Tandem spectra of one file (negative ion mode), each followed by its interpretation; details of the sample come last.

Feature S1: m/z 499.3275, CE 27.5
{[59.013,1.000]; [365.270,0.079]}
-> Best ion formula, uncertain: C27H47O8-.

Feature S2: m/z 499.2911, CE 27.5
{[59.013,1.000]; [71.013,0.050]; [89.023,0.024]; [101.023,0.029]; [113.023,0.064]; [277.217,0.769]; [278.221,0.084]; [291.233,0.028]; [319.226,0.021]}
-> Best ion formula, uncertain: C26H43O9-. This spectrum alone may not be enough to confirm it.

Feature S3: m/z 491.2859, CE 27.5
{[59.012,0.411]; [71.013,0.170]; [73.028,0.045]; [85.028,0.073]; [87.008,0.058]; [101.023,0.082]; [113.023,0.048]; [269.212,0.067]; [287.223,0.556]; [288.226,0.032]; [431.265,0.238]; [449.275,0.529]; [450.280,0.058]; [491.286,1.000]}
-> Best ion formula, uncertain: C24H43O10-. This spectrum alone may not be enough to confirm it.
Fragment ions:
269.212 = C16H29O3-
287.223 = C16H31O4-
431.265 = C22H39O8- (loss of C2H4O2)
449.275 = C22H41O9- (loss of C2H2O)
491.286 = C24H43O10- precursor

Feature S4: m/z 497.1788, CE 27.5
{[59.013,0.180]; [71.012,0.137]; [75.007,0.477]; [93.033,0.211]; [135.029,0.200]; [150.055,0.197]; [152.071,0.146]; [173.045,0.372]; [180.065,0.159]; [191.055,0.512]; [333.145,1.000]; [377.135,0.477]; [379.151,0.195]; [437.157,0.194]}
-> Not annotated.

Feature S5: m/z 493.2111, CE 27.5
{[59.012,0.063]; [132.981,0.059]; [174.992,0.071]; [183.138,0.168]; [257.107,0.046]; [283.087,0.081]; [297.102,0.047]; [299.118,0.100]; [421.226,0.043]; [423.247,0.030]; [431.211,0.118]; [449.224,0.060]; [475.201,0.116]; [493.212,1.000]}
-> Precursor loses H2O to 475.201.

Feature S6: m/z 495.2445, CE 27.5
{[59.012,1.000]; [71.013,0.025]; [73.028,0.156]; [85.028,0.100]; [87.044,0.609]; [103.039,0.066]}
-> Composition C22H39O12-; not identified further.

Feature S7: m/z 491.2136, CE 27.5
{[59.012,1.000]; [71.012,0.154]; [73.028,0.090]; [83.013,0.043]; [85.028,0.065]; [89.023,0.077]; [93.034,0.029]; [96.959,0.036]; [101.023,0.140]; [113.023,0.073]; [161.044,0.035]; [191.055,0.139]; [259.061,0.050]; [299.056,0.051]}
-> Best ion formula, uncertain: C22H35O12-. This spectrum alone may not be enough to confirm it.

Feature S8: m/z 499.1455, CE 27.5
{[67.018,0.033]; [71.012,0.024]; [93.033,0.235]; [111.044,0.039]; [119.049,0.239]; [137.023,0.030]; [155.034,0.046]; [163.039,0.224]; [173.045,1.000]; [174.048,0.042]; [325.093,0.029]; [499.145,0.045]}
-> Ranked ion formulas (unconfirmed): C24H24FN4O5S-, score 0.09.

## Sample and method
Species named by the depositors: Hemerocallis fulva
MS platform: Q Exactive
Study: Reference metabolome of Hemerocallis fulva, several tissues, redundant spectra removed
